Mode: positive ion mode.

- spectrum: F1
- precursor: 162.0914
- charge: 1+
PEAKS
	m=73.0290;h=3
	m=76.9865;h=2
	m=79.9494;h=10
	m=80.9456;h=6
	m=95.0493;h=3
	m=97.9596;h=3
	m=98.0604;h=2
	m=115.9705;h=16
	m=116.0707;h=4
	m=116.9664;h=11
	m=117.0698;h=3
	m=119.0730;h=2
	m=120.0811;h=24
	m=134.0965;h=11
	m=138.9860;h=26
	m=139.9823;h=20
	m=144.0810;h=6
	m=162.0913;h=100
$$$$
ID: Tentative composition C10H12NO+. RT 1.7 min.

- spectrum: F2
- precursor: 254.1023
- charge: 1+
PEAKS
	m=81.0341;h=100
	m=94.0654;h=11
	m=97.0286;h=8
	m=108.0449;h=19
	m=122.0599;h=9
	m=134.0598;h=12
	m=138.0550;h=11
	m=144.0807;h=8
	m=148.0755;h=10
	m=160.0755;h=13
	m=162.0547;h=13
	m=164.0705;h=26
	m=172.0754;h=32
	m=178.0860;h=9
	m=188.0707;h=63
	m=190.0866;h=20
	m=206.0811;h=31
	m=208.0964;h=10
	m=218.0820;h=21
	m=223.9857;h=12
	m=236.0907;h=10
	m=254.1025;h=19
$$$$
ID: Ion C12H16NO5+, likely [M+H]+ of C12H15NO5; structure open. Estimated probability 0.71. RT 1.7 min.
Chance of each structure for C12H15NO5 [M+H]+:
  27% O=Cc1ccc2n1CC1(CC(O)C(CO)O1)OC2
  15% O=Cc1ccc2n1CC1(CC(O)C(O)CO1)OC2
  5% O=Cc1ccc2n1CC1(CC2)OC(O)C(CO)O1
  53% other

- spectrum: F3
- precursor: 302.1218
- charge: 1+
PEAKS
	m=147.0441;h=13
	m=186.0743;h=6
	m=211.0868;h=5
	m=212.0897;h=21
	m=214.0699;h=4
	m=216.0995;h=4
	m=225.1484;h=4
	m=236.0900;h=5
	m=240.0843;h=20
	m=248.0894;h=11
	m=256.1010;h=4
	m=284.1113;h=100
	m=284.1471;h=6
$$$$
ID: The ion is C16H17N2O4+. The selected precursor is its M+1 isotope peak. RT 2.0 min.

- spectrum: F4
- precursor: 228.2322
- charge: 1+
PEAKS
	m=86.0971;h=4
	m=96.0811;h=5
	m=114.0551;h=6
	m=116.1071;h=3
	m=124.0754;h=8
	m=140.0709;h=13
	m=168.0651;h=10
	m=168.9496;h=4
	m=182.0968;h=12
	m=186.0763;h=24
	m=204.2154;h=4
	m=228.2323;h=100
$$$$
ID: The ion is C14H30NO+. This scan alone may not settle the call. RT 1.7 min.

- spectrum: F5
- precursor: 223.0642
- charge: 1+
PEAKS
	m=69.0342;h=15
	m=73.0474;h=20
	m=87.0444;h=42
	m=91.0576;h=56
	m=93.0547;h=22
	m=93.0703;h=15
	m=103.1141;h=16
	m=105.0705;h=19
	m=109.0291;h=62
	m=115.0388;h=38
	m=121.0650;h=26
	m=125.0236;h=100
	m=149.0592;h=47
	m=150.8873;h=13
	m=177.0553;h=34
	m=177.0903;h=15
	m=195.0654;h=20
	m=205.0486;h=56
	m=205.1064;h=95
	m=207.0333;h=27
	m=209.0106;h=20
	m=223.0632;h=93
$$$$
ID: Likely metal adduct ion. This scan alone may not settle the call. Estimated probability 0.68. RT 2.0 min.

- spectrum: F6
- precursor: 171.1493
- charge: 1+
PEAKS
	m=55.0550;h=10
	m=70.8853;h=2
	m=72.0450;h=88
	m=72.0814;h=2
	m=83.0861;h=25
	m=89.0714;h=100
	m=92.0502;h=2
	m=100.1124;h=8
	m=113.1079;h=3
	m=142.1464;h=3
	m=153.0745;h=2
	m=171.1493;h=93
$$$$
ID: Ion C9H19N2O+, likely [M+H]+ of C9H18N2O; structure open. Estimated probability 0.90. RT 1.6 min.
Chance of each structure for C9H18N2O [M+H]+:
  28% 3-Cyclohexyl-1,1-dimethylurea, CN(C)C(=O)NC1CCCCC1
  72% other

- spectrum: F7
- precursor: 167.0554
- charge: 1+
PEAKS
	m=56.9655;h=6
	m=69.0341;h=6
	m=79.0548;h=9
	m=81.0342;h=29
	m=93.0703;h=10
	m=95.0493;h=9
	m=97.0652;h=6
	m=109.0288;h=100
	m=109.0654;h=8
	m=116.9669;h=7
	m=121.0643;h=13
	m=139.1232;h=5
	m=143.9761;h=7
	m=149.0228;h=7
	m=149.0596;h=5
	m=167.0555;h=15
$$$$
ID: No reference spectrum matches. No confident formula. Small ions: 97.0652 C6H9O+. RT 1.8 min.

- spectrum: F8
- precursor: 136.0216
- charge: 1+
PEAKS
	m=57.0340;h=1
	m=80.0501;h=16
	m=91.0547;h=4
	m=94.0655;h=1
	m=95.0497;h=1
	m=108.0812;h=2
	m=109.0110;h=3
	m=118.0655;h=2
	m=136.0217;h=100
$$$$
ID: The ion is C7H6NS+. RT 1.8 min.

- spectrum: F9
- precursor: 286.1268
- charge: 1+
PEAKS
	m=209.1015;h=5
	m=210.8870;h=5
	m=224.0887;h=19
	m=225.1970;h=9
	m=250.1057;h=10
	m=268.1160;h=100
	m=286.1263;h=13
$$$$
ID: The ion is C16H17N2O3+. The selected precursor is its M+1 isotope peak. RT 2.0 min.

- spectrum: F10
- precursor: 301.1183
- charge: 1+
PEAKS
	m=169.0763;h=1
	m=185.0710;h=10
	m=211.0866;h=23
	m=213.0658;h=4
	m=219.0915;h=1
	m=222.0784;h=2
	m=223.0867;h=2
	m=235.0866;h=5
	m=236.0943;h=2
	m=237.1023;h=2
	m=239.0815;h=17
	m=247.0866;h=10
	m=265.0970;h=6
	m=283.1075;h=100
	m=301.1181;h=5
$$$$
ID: Tentatively 3,4,5-trihydroxy-1-(9H-pyrido[3,4-b]indol-1-yl)pentan-1-one, O=C(CC(O)C(O)CO)c1nccc2c1[nH]c1ccccc12 (C16H16N2O4, [M+H]+). Likely class: Harmala alkaloids. Estimated probability 0.64. RT 1.7 min.
Chance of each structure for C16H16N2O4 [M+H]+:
  64% 3,4,5-trihydroxy-1-(9H-pyrido[3,4-b]indol-1-yl)pentan-1-one, O=C(CC(O)C(O)CO)c1nccc2c1[nH]c1ccccc12
  3% 3,4,5-trihydroxy-2-(9H-pyrido[3,4-b]indol-1-yl)pentanal, O=CC(c1nccc2c1[nH]c1ccccc12)C(O)C(O)CO
  33% other

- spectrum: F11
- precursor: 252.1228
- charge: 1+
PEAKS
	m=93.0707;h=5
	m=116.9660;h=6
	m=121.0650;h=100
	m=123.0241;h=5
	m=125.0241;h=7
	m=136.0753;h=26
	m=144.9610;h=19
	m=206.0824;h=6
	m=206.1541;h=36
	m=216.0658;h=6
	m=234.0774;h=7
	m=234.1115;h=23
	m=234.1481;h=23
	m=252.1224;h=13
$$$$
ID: Tentative composition C13H18NO4+. This ion alone may not settle the call. Estimated probability 0.88. RT 1.9 min.

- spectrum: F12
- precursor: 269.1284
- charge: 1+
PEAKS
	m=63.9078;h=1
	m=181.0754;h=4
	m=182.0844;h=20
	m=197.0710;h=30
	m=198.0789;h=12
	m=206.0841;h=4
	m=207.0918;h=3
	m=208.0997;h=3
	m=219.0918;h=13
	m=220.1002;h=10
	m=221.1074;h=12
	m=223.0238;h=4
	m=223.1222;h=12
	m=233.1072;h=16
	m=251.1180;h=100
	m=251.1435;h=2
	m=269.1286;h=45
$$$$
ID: Tentatively 5-(9H-pyrido[3,4-b]indol-1-yl)pent-2-ene-1,5-diol, OCC=CCC(O)c1nccc2c1[nH]c1ccccc12 or a related isomer (C16H16N2O2, [M+H]+). Likely class: Harmala alkaloids. Estimated probability 0.51. RT 2.0 min.
Chance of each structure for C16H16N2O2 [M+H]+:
  34% 5-(9H-pyrido[3,4-b]indol-1-yl)pent-2-ene-1,5-diol, OCC=CCC(O)c1nccc2c1[nH]c1ccccc12
  5% C=C(CO)CC(O)c1nccc2c1[nH]c1ccccc12 (in silico)
  4% [(2R,5S)-5-(9H-pyrido[3,4-b]indol-1-yl)oxolan-2-yl]methanol, OCC1CCC(c2nccc3c2[nH]c2ccccc23)O1
  57% other

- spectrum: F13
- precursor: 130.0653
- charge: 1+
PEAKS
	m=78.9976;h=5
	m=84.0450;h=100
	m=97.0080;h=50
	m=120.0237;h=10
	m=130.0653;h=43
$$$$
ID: Tentative composition C9H8N+. Some main peaks are unassigned, so the spectrum may be mixed. RT 1.7 min.

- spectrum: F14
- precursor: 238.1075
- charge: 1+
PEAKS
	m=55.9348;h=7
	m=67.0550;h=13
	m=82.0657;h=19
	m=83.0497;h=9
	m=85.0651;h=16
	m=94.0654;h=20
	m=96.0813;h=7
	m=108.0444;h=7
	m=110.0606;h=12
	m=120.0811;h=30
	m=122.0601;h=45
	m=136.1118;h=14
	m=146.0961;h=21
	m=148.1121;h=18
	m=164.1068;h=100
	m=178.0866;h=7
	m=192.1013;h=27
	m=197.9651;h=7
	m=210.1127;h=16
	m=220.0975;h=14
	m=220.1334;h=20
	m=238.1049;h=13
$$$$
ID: Ion C12H16NO4+, likely [M+H]+ of C12H15NO4; structure open. Estimated probability 0.76. RT 1.8 min.

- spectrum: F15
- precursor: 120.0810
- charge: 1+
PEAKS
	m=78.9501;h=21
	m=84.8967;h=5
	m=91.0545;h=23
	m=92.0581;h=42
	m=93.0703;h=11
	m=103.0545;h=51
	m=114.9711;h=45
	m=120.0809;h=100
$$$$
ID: The ion is C8H10N+. RT 1.6 min.

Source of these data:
Organisms in the study include: Botrytis cinerea, Bacillus subtilis
MS platform: Q Exactive HF
Method: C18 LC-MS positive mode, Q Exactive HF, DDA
Data set: Botrytis-Bacillus - Interaction
